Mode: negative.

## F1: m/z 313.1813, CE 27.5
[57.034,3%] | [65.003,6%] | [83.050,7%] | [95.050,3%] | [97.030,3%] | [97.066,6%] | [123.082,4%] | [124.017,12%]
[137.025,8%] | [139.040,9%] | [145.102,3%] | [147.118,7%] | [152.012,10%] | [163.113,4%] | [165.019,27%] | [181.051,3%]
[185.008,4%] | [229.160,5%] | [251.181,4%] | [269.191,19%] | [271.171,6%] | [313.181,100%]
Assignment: Tentative composition C20H25O3-. Likely class: Prenol lipids.

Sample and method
Species named by the depositors: Syzygium hancei
Acquired on: Q Exactive
Data set: Reference metabolome of Syzygium hancei, several tissues, redundant spectra removed
